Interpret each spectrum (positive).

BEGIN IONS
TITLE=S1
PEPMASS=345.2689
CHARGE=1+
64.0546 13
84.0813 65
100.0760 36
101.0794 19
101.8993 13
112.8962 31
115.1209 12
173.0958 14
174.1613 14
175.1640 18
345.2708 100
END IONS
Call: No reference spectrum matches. Formula: undetermined. Eluted at 19.5 min. Collision energy 35.

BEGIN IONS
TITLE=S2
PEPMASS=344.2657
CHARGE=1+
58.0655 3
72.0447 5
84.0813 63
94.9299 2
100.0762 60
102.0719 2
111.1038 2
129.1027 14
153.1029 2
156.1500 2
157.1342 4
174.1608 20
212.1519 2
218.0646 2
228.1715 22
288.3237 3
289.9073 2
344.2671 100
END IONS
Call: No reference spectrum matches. Formula: undetermined. Eluted at 19.5 min. Collision energy 35.

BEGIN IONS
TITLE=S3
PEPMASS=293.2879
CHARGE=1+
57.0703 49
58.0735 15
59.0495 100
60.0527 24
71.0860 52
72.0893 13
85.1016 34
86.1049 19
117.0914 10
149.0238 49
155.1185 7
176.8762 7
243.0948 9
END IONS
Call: C16H38NO3+; most likely C16H34O3 as [M+NH4]+. No structure assigned. What was isolated is the M+1 isotope of that ion. Eluted at 19.5 min. Collision energy 35.

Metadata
Source: Vibrio cholerae
Mass spectrometer: Thermo Fusion Orbitrap
Material: bacterial cells
Method: hilic pos
Strain: N16961 background
Sample: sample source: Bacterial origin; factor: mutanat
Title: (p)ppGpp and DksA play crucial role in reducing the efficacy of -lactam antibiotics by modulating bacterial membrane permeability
